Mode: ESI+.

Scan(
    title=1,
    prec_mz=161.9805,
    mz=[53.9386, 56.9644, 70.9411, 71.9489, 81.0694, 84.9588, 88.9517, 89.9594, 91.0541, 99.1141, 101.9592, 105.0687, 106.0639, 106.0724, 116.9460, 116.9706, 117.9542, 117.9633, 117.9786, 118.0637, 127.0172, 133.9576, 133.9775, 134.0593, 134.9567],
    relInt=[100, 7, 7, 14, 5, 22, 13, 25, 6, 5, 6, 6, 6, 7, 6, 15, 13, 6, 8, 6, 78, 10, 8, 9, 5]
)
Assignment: Likely inorganic or metal-containing ion. Retention time: 1097 s.

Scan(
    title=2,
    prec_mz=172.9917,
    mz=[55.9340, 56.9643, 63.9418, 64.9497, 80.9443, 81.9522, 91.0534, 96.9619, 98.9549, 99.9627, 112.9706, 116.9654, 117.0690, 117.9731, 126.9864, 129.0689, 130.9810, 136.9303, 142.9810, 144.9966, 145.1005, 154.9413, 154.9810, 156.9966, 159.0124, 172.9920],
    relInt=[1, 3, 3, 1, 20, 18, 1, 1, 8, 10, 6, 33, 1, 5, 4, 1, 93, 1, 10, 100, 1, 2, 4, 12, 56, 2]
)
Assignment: Likely inorganic or metal-containing ion. Retention time: 1098 s.

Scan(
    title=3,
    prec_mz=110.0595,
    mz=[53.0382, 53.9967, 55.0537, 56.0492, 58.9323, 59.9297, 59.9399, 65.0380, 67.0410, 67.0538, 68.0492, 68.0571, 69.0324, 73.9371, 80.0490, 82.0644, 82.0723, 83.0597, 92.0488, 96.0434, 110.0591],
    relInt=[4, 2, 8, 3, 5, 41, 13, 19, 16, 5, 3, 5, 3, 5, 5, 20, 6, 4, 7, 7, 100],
    ion=["C4H5+", "C2NO+", "C4H7+", "C3H6N+", "", "", "", "C5H5+", "", "C5H7+", "C4H6N+", "", "C4H5O+", "", "C5H6N+", "C5H8N+", "", "", "C6H6N+", "C5H6NO+", "C6H8NO+ precursor"]
)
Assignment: Ion formula C6H8NO+; adduct and structure open. Retention time: 1098 s.

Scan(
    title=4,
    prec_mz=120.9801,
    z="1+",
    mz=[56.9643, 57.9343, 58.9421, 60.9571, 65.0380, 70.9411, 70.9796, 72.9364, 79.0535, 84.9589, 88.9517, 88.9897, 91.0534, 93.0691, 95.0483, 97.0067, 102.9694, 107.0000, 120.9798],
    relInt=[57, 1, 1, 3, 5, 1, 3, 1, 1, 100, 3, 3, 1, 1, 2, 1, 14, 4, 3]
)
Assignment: Reads as calcium adduct ion (CaCH5O4+). Retention time: 1099 s.

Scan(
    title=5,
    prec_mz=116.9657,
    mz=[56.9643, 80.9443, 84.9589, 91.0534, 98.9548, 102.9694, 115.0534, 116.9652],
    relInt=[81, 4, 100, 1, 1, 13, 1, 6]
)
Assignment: Likely inorganic or metal-containing ion. Retention time: 1099 s.

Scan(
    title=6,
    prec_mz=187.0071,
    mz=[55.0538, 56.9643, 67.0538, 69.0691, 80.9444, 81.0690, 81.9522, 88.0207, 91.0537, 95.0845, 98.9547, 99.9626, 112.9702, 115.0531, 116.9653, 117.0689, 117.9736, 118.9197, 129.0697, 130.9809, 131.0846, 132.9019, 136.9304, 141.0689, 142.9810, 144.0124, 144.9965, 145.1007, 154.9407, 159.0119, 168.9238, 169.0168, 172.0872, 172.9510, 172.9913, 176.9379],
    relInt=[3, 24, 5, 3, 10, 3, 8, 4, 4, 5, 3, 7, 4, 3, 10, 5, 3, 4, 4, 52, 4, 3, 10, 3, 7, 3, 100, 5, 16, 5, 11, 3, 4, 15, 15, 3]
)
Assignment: Neutral losses: C2H2O to 144.9965. Formula: undetermined. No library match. Retention time: 1099 s.

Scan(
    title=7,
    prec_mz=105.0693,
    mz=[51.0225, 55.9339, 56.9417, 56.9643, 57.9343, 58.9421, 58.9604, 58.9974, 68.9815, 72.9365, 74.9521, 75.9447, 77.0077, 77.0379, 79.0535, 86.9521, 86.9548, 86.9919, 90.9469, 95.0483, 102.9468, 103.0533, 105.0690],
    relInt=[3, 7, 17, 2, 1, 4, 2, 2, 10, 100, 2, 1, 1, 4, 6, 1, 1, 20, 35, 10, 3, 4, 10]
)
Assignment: Tentative composition C8H9+. Much of the strong signal is not assigned to this ion. Retention time: 1099 s.

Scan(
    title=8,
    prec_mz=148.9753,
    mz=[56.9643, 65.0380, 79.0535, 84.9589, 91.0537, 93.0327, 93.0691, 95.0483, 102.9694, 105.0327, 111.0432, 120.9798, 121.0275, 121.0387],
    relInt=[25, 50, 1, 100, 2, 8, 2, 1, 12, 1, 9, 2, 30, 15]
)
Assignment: Neutral losses: CH2O2 to 102.9694, CH2O2 + H2O to 84.9589. Formula: undetermined. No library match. Retention time: 1100 s.

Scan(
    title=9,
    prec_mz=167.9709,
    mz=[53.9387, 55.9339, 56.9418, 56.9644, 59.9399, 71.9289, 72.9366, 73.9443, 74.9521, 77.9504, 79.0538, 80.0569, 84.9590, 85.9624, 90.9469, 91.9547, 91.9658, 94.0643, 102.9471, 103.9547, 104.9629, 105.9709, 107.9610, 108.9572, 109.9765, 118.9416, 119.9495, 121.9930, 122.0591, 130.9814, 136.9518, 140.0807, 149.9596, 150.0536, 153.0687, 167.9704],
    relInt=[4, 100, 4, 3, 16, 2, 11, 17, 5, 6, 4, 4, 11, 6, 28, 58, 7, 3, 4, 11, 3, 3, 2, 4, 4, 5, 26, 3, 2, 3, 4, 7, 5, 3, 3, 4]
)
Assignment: Likely inorganic or metal-containing ion. Retention time: 1100 s.

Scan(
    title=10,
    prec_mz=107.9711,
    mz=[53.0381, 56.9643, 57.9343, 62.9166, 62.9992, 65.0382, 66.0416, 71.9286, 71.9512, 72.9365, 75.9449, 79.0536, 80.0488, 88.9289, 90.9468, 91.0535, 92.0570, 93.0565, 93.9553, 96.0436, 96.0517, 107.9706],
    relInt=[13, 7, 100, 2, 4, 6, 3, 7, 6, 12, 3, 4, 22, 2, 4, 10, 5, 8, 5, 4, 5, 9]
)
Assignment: Reads as nickel adduct ion (NiCH6O2+). Retention time: 1100 s.

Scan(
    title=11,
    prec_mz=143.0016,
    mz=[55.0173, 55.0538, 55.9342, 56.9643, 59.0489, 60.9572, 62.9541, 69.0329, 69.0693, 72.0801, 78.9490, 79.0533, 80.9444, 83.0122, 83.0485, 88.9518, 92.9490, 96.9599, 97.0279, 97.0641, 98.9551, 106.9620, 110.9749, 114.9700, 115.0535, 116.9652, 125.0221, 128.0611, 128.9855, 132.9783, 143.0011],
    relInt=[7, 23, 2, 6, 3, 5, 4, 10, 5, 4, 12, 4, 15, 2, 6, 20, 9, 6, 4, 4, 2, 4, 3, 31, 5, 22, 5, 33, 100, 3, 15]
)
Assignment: Neutral losses: C2H4 to 114.9700. By mass alone: 55.0173 C3H3O+. Formula: undetermined. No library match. Retention time: 1100 s.

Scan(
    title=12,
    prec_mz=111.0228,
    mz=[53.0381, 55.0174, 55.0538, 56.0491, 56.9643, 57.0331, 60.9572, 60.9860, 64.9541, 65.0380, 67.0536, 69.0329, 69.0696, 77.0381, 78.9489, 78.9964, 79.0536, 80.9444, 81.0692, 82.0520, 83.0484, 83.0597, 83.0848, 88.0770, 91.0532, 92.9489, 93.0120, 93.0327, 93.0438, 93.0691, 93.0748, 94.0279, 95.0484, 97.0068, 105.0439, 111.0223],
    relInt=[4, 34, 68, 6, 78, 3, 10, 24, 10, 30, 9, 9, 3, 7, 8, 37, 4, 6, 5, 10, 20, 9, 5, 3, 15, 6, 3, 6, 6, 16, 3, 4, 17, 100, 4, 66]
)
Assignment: Neutral losses: CH4O to 78.9964. Formula: undetermined. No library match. Retention time: 1100 s.

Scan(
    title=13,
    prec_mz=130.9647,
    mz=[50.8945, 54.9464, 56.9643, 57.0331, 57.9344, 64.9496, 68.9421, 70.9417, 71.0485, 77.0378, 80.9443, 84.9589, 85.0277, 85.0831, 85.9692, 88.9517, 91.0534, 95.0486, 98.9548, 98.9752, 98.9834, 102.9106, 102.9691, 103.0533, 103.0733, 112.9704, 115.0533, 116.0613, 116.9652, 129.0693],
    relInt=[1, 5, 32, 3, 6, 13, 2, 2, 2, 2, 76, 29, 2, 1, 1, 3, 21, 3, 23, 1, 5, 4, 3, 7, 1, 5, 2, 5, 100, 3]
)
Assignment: Neutral losses: CH2O2 to 84.9589, C2H2O3 to 56.9643. Formula: undetermined. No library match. Retention time: 1100 s.

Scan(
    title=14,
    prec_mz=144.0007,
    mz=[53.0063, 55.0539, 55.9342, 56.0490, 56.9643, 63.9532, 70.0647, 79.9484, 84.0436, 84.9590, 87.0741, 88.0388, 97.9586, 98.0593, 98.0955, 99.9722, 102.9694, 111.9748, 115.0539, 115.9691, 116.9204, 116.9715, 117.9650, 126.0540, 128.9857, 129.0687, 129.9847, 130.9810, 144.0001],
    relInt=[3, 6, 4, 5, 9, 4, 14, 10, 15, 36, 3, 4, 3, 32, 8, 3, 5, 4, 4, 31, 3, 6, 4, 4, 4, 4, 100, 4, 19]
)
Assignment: Neutral losses: C2H4 to 115.9691. Formula: undetermined. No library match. Retention time: 1100 s.

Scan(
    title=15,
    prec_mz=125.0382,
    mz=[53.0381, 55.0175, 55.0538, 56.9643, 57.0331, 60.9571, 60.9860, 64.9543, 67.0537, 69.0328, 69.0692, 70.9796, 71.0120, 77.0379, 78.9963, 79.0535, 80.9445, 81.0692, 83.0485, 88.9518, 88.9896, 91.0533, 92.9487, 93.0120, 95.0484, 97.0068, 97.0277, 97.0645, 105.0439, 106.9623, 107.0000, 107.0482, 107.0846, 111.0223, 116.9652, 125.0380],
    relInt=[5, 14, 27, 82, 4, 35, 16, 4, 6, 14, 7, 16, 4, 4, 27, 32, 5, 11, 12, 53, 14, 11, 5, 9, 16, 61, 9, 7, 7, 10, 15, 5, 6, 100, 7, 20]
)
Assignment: Neutral losses: C2H4 to 97.0068, C2H6O to 78.9963. Formula: undetermined. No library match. Retention time: 1101 s.

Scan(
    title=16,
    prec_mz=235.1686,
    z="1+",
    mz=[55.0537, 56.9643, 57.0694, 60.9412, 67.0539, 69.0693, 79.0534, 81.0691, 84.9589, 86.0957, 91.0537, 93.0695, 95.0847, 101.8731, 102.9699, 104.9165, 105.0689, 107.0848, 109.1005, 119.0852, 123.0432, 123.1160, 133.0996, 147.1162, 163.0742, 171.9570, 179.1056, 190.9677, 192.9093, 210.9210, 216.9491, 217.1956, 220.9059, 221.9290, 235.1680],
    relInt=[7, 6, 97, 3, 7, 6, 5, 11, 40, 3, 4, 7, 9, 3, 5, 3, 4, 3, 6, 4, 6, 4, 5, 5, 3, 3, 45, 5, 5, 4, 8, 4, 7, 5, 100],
    ion=["C4H7+", "", "C4H9+", "", "C5H7+", "C5H9+", "C6H7+", "C6H9+", "", "", "C7H7+", "C7H9+", "C7H11+", "", "", "", "C8H9+", "", "C8H13+", "", "C7H7O2+", "", "C10H13+", "C11H15+", "", "", "C11H15O2+", "", "", "", "", "", "", "", "C15H23O2+ precursor"]
)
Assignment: Tentatively 3,5-Ditert-butyl-4-hydroxybenzaldehyde, CC(C)(C)c1cc(C=O)cc(C(C)(C)C)c1O or a related isomer (C15H22O2, [M+H]+). Retention time: 1102 s.
Possible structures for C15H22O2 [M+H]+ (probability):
  3,5-Ditert-butyl-4-hydroxybenzaldehyde, CC(C)(C)c1cc(C=O)cc(C(C)(C)C)c1O 26%
  3,5-Di-tert-butylsalicylaldehyde, CC(C)(C)c1cc(C=O)c(O)c(C(C)(C)C)c1 12%
  not listed 62%

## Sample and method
Mass spectrometer: Orbitrap Fusion Lumos
Study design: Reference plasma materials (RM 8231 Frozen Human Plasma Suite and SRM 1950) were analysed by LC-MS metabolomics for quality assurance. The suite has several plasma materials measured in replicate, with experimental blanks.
Run type: blank
Method: C18 HSS T3, positive mode
Title: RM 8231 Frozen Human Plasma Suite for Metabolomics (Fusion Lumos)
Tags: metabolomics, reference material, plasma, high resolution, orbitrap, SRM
